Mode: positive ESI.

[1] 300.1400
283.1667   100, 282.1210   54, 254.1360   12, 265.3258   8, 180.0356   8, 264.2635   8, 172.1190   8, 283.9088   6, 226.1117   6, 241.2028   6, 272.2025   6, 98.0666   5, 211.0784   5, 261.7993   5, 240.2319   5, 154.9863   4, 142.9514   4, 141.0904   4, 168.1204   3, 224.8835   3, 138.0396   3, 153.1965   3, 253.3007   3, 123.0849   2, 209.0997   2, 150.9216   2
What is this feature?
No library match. No confident formula. Precursor loses CH2O2 to 254.1360. Low-mass fragments fit 172.1190 C6H14N5O+. Elutes at 252 s.

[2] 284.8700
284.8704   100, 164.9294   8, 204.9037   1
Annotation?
Likely inorganic or metal-containing ion. Estimated probability 0.80. Elutes at 222 s.

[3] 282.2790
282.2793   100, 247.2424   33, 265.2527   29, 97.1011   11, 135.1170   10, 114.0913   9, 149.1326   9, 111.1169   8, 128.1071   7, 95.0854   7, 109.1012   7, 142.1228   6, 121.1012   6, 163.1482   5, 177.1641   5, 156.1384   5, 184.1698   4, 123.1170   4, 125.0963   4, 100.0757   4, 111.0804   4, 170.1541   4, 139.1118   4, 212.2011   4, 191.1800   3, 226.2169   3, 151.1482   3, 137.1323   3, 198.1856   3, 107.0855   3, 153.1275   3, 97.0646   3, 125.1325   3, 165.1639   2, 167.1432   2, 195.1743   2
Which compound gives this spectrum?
Tentatively the lipid FA 18:1 amide (C18H35NO, [M+H]+). Estimated probability 0.50. Elutes at 237 s.
Peak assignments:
- 282.2793 precursor
- 265.2527 C18H33O+ loss of NH3
- 247.2424 C18H31+ loss of H2O + NH3
- 226.2169 C14H28NO+ loss of C4H8
- 212.2011 C13H26NO+ loss of C5H10
- 198.1856 C12H24NO+ loss of C6H12
- 195.1743 C13H23O+ loss of C5H13N
- 184.1698 C11H22NO+ loss of C7H14
- 170.1541 C10H20NO+ loss of C8H16
- 167.1432 C11H19O+ loss of C7H17N
- 165.1639 C12H21+ loss of C6H15NO
- 156.1384 C9H18NO+ loss of C9H18
- 153.1275 C10H17O+ loss of C8H19N
- 151.1482 C11H19+ loss of C7H17NO
- 149.1326 C11H17+ loss of C7H19NO
- 142.1228 C8H16NO+ loss of C10H20
- 139.1118 C9H15O+ loss of C9H21N
- 137.1323 C10H17+ loss of C8H19NO
- 135.1170 C10H15+ loss of C8H21NO
- 128.1071 C7H14NO+ loss of C11H22
- 125.1325 C9H17+ loss of C9H19NO
- 125.0963 C8H13O+ loss of C10H23N
- 123.1170 C9H15+ loss of C9H21NO
- 121.1012 C9H13+ loss of C9H23NO
- 114.0913 C6H12NO+ loss of C12H24
- 111.1169 C8H15+ loss of C10H21NO
- 111.0804 C7H11O+ loss of C11H25N
- 109.1012 C8H13+ loss of C10H23NO
- 107.0855 C8H11+ loss of C10H25NO
- 100.0757 C5H10NO+ loss of C13H26
- 97.1011 C7H13+ loss of C11H23NO
- 97.0646 C6H9O+ loss of C12H27N
- 95.0854 C7H11+ loss of C11H25NO

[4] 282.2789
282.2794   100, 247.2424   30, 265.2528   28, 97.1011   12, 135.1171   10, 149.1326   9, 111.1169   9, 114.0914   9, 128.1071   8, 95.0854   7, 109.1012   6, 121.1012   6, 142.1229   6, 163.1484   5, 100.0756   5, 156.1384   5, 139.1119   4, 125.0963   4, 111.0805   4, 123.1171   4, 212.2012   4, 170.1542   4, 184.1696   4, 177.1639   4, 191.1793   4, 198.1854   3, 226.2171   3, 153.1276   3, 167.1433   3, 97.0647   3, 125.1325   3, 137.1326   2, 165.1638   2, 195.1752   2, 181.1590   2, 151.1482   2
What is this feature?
Tentatively the lipid FA 18:1 amide (C18H35NO, [M+H]+). Estimated probability 0.53. Elutes at 228 s.
Peak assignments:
- 282.2794 precursor
- 265.2528 C18H33O+ loss of NH3
- 247.2424 C18H31+ loss of H2O + NH3
- 226.2171 C14H28NO+ loss of C4H8
- 212.2012 C13H26NO+ loss of C5H10
- 198.1854 C12H24NO+ loss of C6H12
- 195.1752 C13H23O+ loss of C5H13N
- 184.1696 C11H22NO+ loss of C7H14
- 181.1590 C12H21O+ loss of C6H15N
- 170.1542 C10H20NO+ loss of C8H16
- 167.1433 C11H19O+ loss of C7H17N
- 165.1638 C12H21+ loss of C6H15NO
- 156.1384 C9H18NO+ loss of C9H18
- 153.1276 C10H17O+ loss of C8H19N
- 151.1482 C11H19+ loss of C7H17NO
- 149.1326 C11H17+ loss of C7H19NO
- 142.1229 C8H16NO+ loss of C10H20
- 139.1119 C9H15O+ loss of C9H21N
- 137.1326 C10H17+ loss of C8H19NO
- 135.1171 C10H15+ loss of C8H21NO
- 128.1071 C7H14NO+ loss of C11H22
- 125.1325 C9H17+ loss of C9H19NO
- 125.0963 C8H13O+ loss of C10H23N
- 123.1171 C9H15+ loss of C9H21NO
- 121.1012 C9H13+ loss of C9H23NO
- 114.0914 C6H12NO+ loss of C12H24
- 111.1169 C8H15+ loss of C10H21NO
- 111.0805 C7H11O+ loss of C11H25N
- 109.1012 C8H13+ loss of C10H23NO
- 100.0756 C5H10NO+ loss of C13H26
- 97.1011 C7H13+ loss of C11H23NO
- 97.0647 C6H9O+ loss of C12H27N
- 95.0854 C7H11+ loss of C11H25NO

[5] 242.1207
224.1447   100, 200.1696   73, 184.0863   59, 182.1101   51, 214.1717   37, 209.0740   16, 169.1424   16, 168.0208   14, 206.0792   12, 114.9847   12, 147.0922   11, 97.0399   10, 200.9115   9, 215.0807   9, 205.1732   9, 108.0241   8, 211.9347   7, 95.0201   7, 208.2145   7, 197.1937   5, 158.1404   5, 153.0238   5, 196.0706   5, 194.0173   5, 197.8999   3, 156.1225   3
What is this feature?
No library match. No confident formula. Low-mass fragments fit 158.1404 C6H16N5+. Elutes at 227 s.

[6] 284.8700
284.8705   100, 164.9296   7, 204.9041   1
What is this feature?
Likely inorganic or metal-containing ion. Estimated probability 0.80. Elutes at 261 s.

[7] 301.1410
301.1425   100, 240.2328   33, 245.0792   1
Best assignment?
The ion is C16H22NaO4+. This ion alone may not settle the call. Elutes at 250 s.

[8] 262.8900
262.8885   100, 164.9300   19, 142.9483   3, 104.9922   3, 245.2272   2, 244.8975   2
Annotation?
Likely inorganic or metal-containing ion. Estimated probability 0.80. Elutes at 252 s.

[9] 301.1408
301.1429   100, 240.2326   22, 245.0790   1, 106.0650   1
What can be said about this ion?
Ion formula probably C16H22NaO4+. Elutes at 260 s.

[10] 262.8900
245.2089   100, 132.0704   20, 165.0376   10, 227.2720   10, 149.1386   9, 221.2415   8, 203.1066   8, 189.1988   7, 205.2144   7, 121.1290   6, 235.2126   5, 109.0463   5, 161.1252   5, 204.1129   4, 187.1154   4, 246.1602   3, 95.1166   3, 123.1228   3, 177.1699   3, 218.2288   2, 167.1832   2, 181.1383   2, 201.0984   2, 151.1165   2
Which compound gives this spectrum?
Likely inorganic or metal-containing ion. This scan alone may not settle the call. Estimated probability 0.78. Elutes at 242 s.

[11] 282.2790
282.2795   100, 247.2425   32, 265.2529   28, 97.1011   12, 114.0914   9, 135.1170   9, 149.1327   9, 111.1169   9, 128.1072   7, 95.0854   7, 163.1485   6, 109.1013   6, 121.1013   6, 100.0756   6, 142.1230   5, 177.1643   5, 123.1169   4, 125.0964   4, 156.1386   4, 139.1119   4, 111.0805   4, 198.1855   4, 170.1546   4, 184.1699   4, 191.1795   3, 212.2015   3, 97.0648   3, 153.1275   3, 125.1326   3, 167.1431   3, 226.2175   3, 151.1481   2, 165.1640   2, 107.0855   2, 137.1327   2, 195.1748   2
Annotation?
Tentatively the lipid FA 18:1 amide (C18H35NO, [M+H]+). Estimated probability 0.53. Elutes at 218 s.
Peak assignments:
- 282.2795 precursor
- 265.2529 C18H33O+ loss of NH3
- 247.2425 C18H31+ loss of H2O + NH3
- 226.2175 C14H28NO+ loss of C4H8
- 212.2015 C13H26NO+ loss of C5H10
- 198.1855 C12H24NO+ loss of C6H12
- 195.1748 C13H23O+ loss of C5H13N
- 184.1699 C11H22NO+ loss of C7H14
- 170.1546 C10H20NO+ loss of C8H16
- 167.1431 C11H19O+ loss of C7H17N
- 165.1640 C12H21+ loss of C6H15NO
- 156.1386 C9H18NO+ loss of C9H18
- 153.1275 C10H17O+ loss of C8H19N
- 151.1481 C11H19+ loss of C7H17NO
- 149.1327 C11H17+ loss of C7H19NO
- 142.1230 C8H16NO+ loss of C10H20
- 139.1119 C9H15O+ loss of C9H21N
- 137.1327 C10H17+ loss of C8H19NO
- 135.1170 C10H15+ loss of C8H21NO
- 128.1072 C7H14NO+ loss of C11H22
- 125.1326 C9H17+ loss of C9H19NO
- 125.0964 C8H13O+ loss of C10H23N
- 123.1169 C9H15+ loss of C9H21NO
- 121.1013 C9H13+ loss of C9H23NO
- 114.0914 C6H12NO+ loss of C12H24
- 111.1169 C8H15+ loss of C10H21NO
- 111.0805 C7H11O+ loss of C11H25N
- 109.1013 C8H13+ loss of C10H23NO
- 107.0855 C8H11+ loss of C10H25NO
- 100.0756 C5H10NO+ loss of C13H26
- 97.1011 C7H13+ loss of C11H23NO
- 97.0648 C6H9O+ loss of C12H27N
- 95.0854 C7H11+ loss of C11H25NO

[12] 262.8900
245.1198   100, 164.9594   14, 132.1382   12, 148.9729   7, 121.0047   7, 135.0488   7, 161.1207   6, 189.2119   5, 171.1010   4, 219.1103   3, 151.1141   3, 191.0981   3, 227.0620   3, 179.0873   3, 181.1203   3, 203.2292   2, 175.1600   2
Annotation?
Likely inorganic or metal-containing ion. This scan alone may not settle the call. Estimated probability 0.78. Elutes at 233 s.

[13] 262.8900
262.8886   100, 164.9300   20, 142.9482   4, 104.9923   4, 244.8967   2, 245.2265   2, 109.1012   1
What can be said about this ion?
Likely inorganic or metal-containing ion. Estimated probability 0.80. Elutes at 232 s.

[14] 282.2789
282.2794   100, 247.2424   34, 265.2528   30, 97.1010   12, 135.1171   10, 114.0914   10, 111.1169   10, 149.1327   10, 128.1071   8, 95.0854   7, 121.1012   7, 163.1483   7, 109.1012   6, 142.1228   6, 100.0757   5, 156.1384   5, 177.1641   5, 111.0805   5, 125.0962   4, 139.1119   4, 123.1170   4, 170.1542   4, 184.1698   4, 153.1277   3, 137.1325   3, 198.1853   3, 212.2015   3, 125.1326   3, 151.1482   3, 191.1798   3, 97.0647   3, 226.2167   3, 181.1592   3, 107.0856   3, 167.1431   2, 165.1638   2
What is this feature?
Tentatively the lipid FA 18:1 amide (C18H35NO, [M+H]+). Estimated probability 0.53. Elutes at 257 s.
Peak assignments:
- 282.2794 precursor
- 265.2528 C18H33O+ loss of NH3
- 247.2424 C18H31+ loss of H2O + NH3
- 226.2167 C14H28NO+ loss of C4H8
- 212.2015 C13H26NO+ loss of C5H10
- 198.1853 C12H24NO+ loss of C6H12
- 184.1698 C11H22NO+ loss of C7H14
- 181.1592 C12H21O+ loss of C6H15N
- 170.1542 C10H20NO+ loss of C8H16
- 167.1431 C11H19O+ loss of C7H17N
- 165.1638 C12H21+ loss of C6H15NO
- 156.1384 C9H18NO+ loss of C9H18
- 153.1277 C10H17O+ loss of C8H19N
- 151.1482 C11H19+ loss of C7H17NO
- 149.1327 C11H17+ loss of C7H19NO
- 142.1228 C8H16NO+ loss of C10H20
- 139.1119 C9H15O+ loss of C9H21N
- 137.1325 C10H17+ loss of C8H19NO
- 135.1171 C10H15+ loss of C8H21NO
- 128.1071 C7H14NO+ loss of C11H22
- 125.1326 C9H17+ loss of C9H19NO
- 125.0962 C8H13O+ loss of C10H23N
- 123.1170 C9H15+ loss of C9H21NO
- 121.1012 C9H13+ loss of C9H23NO
- 114.0914 C6H12NO+ loss of C12H24
- 111.1169 C8H15+ loss of C10H21NO
- 111.0805 C7H11O+ loss of C11H25N
- 109.1012 C8H13+ loss of C10H23NO
- 107.0856 C8H11+ loss of C10H25NO
- 100.0757 C5H10NO+ loss of C13H26
- 97.1010 C7H13+ loss of C11H23NO
- 97.0647 C6H9O+ loss of C12H27N
- 95.0854 C7H11+ loss of C11H25NO

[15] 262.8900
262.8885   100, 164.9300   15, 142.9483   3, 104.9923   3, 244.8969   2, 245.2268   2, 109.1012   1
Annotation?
Likely inorganic or metal-containing ion. Estimated probability 0.80. Elutes at 241 s.

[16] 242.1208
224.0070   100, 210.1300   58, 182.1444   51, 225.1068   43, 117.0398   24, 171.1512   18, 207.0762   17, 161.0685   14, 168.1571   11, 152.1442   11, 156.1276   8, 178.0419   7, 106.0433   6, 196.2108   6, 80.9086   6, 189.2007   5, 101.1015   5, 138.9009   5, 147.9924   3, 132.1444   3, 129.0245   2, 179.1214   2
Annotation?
Ion formula probably C12H20NO2S+. This scan alone may not settle the call. Much of the strong signal is not assigned to this ion. Elutes at 217 s.

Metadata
Instrument: LTQ Velos ETD
Sample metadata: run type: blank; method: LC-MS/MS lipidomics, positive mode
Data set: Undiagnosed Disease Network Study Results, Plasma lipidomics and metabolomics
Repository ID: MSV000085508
